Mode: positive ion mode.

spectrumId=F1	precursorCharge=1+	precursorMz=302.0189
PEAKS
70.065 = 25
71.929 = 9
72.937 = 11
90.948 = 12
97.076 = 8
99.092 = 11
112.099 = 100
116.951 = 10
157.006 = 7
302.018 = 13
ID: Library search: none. No formula scored well. Retention time: 6.7 min.

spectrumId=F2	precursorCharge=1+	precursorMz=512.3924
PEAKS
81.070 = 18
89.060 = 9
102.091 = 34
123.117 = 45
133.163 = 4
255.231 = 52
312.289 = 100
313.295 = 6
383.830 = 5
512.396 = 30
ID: Ion C29H54NO6+, likely [M+H]+ of C29H53NO6; structure open. Confidence 0.76. Retention time: 6.7 min.
Candidates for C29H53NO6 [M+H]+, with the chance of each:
  0.17 CCCCCCCCCCCCCC(=O)OCCN1C(C)(C)CC(OC(=O)CCC(=O)O)CC1(C)C (in silico)
  0.83 none of these

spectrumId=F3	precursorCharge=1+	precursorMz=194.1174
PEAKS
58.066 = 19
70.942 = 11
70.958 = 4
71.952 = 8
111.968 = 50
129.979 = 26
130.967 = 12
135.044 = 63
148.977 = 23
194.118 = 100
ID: Tentatively (4-carboxyphenyl)methyl-trimethylazanium, C[N+](C)(C)Cc1ccc(C(=O)O)cc1 (C11H16NO2, [M]+). Retention time: 6.7 min.

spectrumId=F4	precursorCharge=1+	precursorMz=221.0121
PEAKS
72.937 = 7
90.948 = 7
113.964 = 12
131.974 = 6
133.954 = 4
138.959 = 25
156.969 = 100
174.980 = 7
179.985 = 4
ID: Likely inorganic or metal-containing ion. Confidence 0.80. Retention time: 6.7 min.

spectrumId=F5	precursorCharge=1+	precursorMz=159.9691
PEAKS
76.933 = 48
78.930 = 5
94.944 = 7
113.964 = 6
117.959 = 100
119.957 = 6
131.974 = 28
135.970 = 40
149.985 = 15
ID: Likely inorganic or metal-containing ion. Confidence 0.80. Retention time: 6.7 min.

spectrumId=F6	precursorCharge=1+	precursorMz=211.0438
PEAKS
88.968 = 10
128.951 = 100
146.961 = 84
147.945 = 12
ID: Likely inorganic or metal-containing ion. Confidence 0.80. Retention time: 6.7 min.

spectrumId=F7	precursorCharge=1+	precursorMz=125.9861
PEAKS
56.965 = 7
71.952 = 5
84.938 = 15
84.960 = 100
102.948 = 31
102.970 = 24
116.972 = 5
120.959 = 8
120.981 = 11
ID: Likely inorganic or metal-containing ion. Confidence 0.80. Retention time: 6.7 min.

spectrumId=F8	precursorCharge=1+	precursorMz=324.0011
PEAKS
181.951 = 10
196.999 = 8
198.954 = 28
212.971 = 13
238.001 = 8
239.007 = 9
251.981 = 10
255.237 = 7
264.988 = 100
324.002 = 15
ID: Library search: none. Candidate ion formulas, none certain: C9H10NO10S+ 0.12. Retention time: 6.7 min.

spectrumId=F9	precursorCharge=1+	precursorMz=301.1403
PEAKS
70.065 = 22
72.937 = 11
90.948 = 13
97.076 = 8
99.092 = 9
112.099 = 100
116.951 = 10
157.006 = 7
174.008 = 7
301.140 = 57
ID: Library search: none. No formula scored well. Retention time: 6.8 min.

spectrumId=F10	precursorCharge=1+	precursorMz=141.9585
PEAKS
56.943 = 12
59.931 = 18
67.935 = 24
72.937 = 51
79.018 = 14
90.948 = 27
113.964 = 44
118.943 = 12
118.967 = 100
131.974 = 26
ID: Likely inorganic or metal-containing ion. Confidence 0.80. Retention time: 6.8 min.

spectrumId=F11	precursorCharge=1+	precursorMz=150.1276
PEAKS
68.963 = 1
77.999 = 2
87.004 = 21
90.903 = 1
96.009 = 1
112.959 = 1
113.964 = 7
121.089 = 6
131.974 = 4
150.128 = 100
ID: The ion is C10H16N+. Retention time: 6.9 min.

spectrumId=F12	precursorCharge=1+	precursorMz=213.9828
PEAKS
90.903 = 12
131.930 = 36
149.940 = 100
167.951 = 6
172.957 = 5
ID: Likely inorganic or metal-containing ion. Confidence 0.80. Retention time: 6.9 min.

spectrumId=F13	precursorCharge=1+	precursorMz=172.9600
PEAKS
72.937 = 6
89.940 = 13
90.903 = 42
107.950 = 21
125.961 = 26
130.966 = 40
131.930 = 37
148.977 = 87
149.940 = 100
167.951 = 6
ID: Likely inorganic or metal-containing ion. Confidence 0.80. Retention time: 6.9 min.

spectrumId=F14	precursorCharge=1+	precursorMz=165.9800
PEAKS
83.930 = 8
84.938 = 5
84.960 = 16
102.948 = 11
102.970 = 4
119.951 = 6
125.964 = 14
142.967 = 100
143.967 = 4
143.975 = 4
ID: Likely inorganic or metal-containing ion. Confidence 0.80. Retention time: 6.9 min.

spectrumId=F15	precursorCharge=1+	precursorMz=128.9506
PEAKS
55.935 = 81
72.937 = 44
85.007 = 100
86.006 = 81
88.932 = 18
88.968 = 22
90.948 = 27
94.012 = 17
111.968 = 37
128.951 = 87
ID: Likely inorganic or metal-containing ion. Confidence 0.80. Retention time: 6.9 min.

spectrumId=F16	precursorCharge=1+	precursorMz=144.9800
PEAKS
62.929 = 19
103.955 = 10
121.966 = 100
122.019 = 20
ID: Likely inorganic or metal-containing ion. Confidence 0.80. Retention time: 6.9 min.

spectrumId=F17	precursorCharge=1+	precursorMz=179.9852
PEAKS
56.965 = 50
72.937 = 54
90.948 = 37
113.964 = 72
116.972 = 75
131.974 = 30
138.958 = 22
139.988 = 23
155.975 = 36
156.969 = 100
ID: Likely iron adduct ion: FeC5H6N3O+. Confidence 0.94. Retention time: 6.9 min.

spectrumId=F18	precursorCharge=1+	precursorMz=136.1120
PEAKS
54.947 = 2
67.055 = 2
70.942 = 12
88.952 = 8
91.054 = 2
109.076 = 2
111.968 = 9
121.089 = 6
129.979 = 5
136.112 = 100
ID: The ion is C9H14N+. Retention time: 6.9 min.

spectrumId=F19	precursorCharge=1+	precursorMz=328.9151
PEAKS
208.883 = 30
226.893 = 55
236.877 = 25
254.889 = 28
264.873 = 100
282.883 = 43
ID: Likely inorganic or metal-containing ion. Confidence 0.80. Retention time: 7.0 min.

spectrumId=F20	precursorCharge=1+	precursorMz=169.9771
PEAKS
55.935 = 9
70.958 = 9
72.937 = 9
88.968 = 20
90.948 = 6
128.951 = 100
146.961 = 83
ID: Likely inorganic or metal-containing ion. Confidence 0.80. Retention time: 7.1 min.

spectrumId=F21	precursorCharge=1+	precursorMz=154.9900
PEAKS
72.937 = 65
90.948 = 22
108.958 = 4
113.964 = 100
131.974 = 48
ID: Likely inorganic or metal-containing ion. Confidence 0.80. Retention time: 7.1 min.

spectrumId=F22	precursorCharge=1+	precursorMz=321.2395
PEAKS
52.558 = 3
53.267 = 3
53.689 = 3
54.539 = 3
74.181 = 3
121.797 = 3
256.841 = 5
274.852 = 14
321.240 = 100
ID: Tentative composition C18H34NaO3+. This ion alone may not settle the call. Retention time: 7.1 min.

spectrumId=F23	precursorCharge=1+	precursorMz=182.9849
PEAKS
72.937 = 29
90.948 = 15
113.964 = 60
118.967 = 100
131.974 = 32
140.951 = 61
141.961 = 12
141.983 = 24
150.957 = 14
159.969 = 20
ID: Likely inorganic or metal-containing ion. Confidence 0.80. Retention time: 7.1 min.

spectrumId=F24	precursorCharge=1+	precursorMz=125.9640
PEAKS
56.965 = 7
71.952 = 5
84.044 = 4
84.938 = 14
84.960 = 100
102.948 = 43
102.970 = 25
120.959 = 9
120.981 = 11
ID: Likely inorganic or metal-containing ion. Confidence 0.80. Retention time: 7.1 min.

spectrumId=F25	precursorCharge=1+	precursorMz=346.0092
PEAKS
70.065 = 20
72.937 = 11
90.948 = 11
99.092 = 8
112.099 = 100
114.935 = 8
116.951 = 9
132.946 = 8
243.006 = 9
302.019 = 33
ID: Likely iron adduct ion: FeC10H14N2O8+. Confidence 0.67. Retention time: 7.1 min.

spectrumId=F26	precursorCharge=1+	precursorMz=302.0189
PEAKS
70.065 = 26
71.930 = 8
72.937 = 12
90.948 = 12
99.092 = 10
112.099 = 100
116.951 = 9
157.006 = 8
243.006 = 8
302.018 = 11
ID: Likely inorganic or metal-containing ion. This scan alone may not settle the call. Confidence 0.78. Retention time: 7.2 min.

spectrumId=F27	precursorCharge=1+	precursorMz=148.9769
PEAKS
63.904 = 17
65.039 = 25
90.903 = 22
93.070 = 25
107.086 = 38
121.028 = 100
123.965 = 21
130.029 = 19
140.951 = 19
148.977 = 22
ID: Likely inorganic or metal-containing ion. This scan alone may not settle the call. Confidence 0.78. Retention time: 7.2 min.

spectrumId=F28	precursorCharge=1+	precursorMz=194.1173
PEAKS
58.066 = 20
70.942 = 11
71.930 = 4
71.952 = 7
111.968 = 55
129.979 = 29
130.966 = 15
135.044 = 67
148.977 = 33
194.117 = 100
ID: Tentatively (4-carboxyphenyl)methyl-trimethylazanium, C[N+](C)(C)Cc1ccc(C(=O)O)cc1 (C11H16NO2, [M]+). Retention time: 7.2 min.

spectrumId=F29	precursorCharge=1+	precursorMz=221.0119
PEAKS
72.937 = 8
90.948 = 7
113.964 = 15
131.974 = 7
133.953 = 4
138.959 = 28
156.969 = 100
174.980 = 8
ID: Likely inorganic or metal-containing ion. Confidence 0.80. Retention time: 7.2 min.

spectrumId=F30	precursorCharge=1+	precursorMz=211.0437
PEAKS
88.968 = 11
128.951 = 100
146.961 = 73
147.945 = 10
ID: Likely inorganic or metal-containing ion. Confidence 0.80. Retention time: 7.2 min.

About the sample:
Sample origin: Rattus norvegicus
Instrument: Q Exactive
Preparation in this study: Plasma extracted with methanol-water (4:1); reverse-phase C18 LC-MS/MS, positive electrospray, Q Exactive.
Time: day 60
Extract: methanol-water (4:1)
Light cycle: circadian disruption
Method: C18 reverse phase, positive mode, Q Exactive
Latitude and longitude as deposited: 40.10 N, 102.50 W
Treatment: control diet
Material: blood plasma
Strain: Sprague-Dawley
Data set: ONR Primary - Rat - plasma
MassIVE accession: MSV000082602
